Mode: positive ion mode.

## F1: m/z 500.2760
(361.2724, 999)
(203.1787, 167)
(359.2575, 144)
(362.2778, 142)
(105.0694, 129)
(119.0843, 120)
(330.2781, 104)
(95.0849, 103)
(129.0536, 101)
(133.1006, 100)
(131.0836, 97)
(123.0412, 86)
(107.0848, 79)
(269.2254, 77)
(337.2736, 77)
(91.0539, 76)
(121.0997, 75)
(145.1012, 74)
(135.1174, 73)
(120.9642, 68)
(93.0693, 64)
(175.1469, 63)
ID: A weak lead: LPE 20:5, C25H42NO7P, [M+H]+. A better scan would help confirm this. (p = 0.60). Retention 13.2 min.
Peak formulas, by exact mass: m/z 361.2724 C23H37O3+; m/z 359.2575 C23H35O3+; m/z 337.2736 C21H37O3+; m/z 330.2781 C22H36NO+; m/z 269.2254 C20H29+; m/z 203.1787 C15H23+; m/z 175.1469 C13H19+; m/z 145.1012 C11H13+; m/z 133.1006 C10H13+; m/z 129.0536 C6H9O3+; m/z 119.0843 C9H11+; m/z 107.0848 C8H11+; m/z 105.0694 C8H9+; m/z 95.0849 C7H11+; m/z 93.0693 C7H9+; m/z 91.0539 C7H7+

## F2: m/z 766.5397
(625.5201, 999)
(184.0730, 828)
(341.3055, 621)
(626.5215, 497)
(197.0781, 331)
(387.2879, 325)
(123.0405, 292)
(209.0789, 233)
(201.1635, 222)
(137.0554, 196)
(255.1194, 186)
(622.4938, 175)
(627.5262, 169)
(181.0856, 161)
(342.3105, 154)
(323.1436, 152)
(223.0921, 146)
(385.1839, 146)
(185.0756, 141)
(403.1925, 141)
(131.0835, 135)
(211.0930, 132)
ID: The ion is C43H77NO8P+. Retention 10.2 min.

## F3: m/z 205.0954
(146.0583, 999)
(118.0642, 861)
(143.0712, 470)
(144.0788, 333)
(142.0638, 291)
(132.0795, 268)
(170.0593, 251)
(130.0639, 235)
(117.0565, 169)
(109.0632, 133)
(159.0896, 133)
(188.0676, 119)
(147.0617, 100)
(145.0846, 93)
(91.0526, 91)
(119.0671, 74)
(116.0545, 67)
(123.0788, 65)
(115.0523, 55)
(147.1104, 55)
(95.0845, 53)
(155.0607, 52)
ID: Losses from the precursor: NH3 to 188.0676, CH2O2 to 159.0896, C2H5NO2 to 130.0639. Low-mass fragments fit 132.0795 C9H10N+, 130.0639 C9H8N+, 118.0642 C8H8N+, 95.0845 C7H11+. Retention 0.5 min.

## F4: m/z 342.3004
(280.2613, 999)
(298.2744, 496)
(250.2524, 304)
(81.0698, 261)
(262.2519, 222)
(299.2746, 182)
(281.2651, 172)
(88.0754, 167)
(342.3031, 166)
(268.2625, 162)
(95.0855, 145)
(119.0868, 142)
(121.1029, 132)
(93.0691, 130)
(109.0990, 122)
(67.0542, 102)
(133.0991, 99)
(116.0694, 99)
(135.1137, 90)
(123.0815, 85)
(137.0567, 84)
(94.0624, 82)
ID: C20H40NO3+; most likely C20H39NO3 as [M+H]+. No structure assigned. (p = 0.78). Retention 6.7 min.
Possible structures for C20H39NO3 [M+H]+ (probability): 4-(2-aminoethyl)-2-(1-hydroxyethyl)hexadec-9-enoic acid, CCCCCCC=CCCCCC(CCN)CC(C(=O)O)C(C)O, p=0.07; CCCCCCC=CCCCC(CCC(C(=O)O)C(C)O)CNC, p=0.05; not listed, p=0.88
Peak formulas, by exact mass: m/z 280.2613 C18H34NO+; m/z 268.2625 C17H34NO+; m/z 262.2519 C18H32N+; m/z 250.2524 C17H32N+; m/z 116.0694 C5H10NO2+; m/z 95.0855 C7H11+; m/z 93.0691 C7H9+; m/z 88.0754 C4H10NO+; m/z 81.0698 C6H9+; m/z 67.0542 C5H7+

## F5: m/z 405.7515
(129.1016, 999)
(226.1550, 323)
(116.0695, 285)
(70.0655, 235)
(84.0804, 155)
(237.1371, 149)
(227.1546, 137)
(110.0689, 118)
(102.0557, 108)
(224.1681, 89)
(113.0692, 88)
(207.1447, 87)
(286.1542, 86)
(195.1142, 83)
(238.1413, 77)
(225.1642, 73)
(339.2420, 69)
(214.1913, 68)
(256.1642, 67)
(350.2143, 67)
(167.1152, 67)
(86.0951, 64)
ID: Low-mass fragments fit 129.1016 C6H13N2O+, 116.0695 C5H10NO2+, 84.0804 C5H10N+, 70.0655 C4H8N+. Retention 3.8 min.

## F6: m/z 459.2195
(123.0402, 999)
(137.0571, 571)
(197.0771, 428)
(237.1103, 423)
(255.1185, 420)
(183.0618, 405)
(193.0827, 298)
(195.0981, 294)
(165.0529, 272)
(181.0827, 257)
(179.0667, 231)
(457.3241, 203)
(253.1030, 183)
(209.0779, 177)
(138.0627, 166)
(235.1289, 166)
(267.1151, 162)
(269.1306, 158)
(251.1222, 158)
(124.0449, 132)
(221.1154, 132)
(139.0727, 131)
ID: Tentative composition C20H36NaO10+. Another ion of the same compound would help confirm this. (p = 0.80). Retention 13.0 min.
Peak formulas, by exact mass: m/z 255.1185 C11H20NaO5+; m/z 253.1030 C11H18NaO5+; m/z 237.1103 C13H17O4+; m/z 235.1289 C12H20NaO3+; m/z 221.1154 C13H17O3+; m/z 209.0779 C9H14NaO4+; m/z 197.0771 C8H14NaO4+; m/z 195.0981 C9H16NaO3+; m/z 193.0827 C9H14NaO3+; m/z 183.0618 C7H12NaO4+; m/z 181.0827 C8H14NaO3+; m/z 179.0667 C8H12NaO3+; m/z 139.0727 C6H12NaO2+; m/z 137.0571 C6H10NaO2+

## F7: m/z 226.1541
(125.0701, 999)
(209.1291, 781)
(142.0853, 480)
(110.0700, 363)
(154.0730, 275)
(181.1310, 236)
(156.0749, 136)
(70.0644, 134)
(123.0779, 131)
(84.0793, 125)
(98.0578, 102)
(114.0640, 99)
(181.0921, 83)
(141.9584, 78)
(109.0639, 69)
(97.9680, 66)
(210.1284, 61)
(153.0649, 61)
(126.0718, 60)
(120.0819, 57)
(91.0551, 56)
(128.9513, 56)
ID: Tentative composition C11H20N3O2+. The call may need more than this one scan. (p = 0.61). Retention 0.4 min.
Peak formulas, by exact mass: m/z 154.0730 C7H10N2O2+•; m/z 153.0649 C7H9N2O2+; m/z 142.0853 C7H12NO2+; m/z 125.0701 C6H9N2O+; m/z 123.0779 C6H9N3+•; m/z 110.0700 C5H8N3+; m/z 109.0639 C7H9O+; m/z 70.0644 C4H8N+

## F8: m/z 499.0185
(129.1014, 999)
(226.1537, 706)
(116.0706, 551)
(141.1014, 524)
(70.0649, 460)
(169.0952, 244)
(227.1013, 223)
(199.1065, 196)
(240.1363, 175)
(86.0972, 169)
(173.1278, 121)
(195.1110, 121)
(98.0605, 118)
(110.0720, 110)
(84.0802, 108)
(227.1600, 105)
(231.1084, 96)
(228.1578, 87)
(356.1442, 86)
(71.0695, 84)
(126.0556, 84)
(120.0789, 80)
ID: Low-mass fragments fit 173.1278 C8H17N2O2+, 116.0706 C5H10NO2+, 84.0802 C5H10N+, 70.0649 C4H8N+. Retention 3.9 min.

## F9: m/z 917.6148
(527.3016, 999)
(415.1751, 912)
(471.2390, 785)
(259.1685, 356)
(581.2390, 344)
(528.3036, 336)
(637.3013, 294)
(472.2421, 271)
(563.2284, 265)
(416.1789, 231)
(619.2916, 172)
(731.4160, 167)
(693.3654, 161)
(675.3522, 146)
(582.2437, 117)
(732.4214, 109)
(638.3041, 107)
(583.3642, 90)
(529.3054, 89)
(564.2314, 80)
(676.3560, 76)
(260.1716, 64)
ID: Tentative composition C56H85O10+. Retention 10.0 min.

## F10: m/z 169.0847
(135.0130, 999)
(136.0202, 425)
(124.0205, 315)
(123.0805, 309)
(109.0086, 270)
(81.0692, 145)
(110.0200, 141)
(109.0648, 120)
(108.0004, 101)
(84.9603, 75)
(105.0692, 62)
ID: Low-mass fragments fit 123.0805 C8H11O+, 109.0648 C7H9O+, 105.0692 C8H9+, 81.0692 C6H9+. Retention 4.6 min.

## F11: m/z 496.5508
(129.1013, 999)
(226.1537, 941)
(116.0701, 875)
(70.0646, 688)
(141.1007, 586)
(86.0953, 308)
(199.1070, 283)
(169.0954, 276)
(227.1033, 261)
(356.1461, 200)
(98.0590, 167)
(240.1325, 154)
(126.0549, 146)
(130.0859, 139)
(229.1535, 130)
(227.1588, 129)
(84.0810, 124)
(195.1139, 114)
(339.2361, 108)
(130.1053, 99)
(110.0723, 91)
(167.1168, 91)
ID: Low-mass fragments fit 130.0859 C6H12NO2+, 126.0549 C6H8NO2+, 116.0701 C5H10NO2+, 86.0953 C5H12N+, 84.0810 C5H10N+, 70.0646 C4H8N+. Retention 3.8 min.

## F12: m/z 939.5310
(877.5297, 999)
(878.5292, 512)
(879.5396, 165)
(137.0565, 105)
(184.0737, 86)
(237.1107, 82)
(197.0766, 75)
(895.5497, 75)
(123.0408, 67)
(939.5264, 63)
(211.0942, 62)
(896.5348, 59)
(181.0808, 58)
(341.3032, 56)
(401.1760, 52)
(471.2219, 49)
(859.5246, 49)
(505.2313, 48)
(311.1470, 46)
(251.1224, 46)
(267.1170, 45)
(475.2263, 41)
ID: Tentative composition C47H80NaO17+. Retention 9.4 min.

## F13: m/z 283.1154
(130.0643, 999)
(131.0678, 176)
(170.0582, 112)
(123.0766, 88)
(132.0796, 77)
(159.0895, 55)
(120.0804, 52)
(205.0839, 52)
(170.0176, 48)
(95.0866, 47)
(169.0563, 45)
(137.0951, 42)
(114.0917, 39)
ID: Low-mass fragments fit 132.0796 C9H10N+, 130.0643 C9H8N+, 120.0804 C8H10N+. Retention 3.9 min.

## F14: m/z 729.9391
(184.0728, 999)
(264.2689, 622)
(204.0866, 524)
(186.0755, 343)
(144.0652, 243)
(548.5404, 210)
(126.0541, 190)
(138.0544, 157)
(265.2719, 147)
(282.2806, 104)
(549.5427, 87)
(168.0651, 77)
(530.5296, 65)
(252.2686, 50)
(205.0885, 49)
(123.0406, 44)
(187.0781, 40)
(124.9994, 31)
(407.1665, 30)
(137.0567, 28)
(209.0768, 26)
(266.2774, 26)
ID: Low-mass fragments fit 168.0651 C8H10NO3+, 144.0652 C6H10NO3+, 138.0544 C7H8NO2+. Retention 9.8 min.

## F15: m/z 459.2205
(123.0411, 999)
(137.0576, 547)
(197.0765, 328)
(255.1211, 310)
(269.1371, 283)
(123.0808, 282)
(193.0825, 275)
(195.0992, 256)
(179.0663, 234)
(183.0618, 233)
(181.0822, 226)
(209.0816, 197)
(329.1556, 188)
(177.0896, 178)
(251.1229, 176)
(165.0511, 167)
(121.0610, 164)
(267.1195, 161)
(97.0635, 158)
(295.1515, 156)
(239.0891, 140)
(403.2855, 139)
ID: Reads as magnesium adduct ion (MgC16H38N3O8Cl+). (p = 0.57). Retention 12.1 min.

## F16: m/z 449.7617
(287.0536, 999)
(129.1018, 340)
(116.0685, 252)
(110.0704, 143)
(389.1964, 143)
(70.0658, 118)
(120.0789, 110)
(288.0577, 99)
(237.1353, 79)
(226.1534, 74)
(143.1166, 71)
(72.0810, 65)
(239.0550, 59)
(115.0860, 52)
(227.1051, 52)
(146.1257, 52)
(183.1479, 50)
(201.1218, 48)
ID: Low-mass fragments fit 129.1018 C6H13N2O+, 115.0860 C5H11N2O+, 110.0704 C5H8N3+, 72.0810 C4H10N+. Retention 3.9 min.

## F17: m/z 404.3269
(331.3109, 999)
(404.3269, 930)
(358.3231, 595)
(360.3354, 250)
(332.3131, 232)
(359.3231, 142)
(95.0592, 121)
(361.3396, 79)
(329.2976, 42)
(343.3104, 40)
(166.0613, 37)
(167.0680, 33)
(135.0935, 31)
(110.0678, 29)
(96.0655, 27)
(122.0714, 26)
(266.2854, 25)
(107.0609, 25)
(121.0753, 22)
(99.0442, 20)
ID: Losses from the precursor: CO2 to 360.3354. Low-mass fragments fit 95.0592 C5H7N2+. Retention 6.3 min.

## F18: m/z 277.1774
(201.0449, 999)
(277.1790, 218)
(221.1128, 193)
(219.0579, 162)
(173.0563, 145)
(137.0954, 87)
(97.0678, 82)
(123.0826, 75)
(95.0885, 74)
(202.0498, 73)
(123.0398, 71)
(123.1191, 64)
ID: Losses from the precursor: C4H8 to 221.1128. Low-mass fragments fit 137.0954 C9H13O+. Retention 11.8 min.

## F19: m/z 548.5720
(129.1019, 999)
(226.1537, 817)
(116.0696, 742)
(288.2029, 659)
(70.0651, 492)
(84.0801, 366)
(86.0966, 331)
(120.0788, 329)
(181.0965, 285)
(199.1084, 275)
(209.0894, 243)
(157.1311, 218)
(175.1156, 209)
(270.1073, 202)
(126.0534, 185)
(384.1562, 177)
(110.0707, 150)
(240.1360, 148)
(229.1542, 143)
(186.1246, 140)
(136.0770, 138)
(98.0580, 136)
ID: Low-mass fragments fit 129.1019 C6H13N2O+, 116.0696 C5H10NO2+, 110.0707 C5H8N3+, 86.0966 C5H12N+, 84.0801 C5H10N+, 70.0651 C4H8N+. Retention 3.9 min.

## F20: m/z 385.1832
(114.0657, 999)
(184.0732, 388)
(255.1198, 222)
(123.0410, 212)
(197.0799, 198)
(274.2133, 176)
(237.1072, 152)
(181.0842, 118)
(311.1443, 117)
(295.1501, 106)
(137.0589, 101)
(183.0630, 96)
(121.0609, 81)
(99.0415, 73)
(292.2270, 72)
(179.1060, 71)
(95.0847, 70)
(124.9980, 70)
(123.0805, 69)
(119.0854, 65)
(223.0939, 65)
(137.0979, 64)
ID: Formula candidates: C15H25N6O6+, score 0.13. Low-mass fragments fit 123.0805 C8H11O+, 119.0854 C9H11+, 114.0657 C4H8N3O+, 95.0847 C7H11+. Retention 8.2 min.

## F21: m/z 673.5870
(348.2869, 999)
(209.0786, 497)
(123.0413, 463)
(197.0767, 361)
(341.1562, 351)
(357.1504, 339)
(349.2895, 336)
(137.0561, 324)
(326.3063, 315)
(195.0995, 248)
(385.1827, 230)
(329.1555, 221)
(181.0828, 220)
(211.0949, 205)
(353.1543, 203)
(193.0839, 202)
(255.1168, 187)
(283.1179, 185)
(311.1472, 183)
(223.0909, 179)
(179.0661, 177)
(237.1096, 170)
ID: Tentative composition C40H78N2NaO4+. Another ion of the same compound would help confirm this. Retention 8.9 min.

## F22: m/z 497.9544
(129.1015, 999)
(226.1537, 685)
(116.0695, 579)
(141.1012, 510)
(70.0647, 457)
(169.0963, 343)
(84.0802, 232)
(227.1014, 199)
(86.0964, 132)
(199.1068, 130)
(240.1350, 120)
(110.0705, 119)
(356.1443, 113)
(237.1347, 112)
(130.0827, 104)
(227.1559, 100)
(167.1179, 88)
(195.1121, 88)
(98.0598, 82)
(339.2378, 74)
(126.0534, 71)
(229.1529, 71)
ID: Low-mass fragments fit 167.1179 C9H15N2O+, 116.0695 C5H10NO2+, 110.0705 C5H8N3+, 98.0598 C5H8NO+, 86.0964 C5H12N+, 84.0802 C5H10N+, 70.0647 C4H8N+. Retention 3.8 min.

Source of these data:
Source given for the study: food metagenome
Mass spectrometer: maXis
Method: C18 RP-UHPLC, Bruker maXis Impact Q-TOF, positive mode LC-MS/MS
Material: food and beverage
Extract: ethanol
Title: Global Foodomics dataset 3500
Keywords: food
Repository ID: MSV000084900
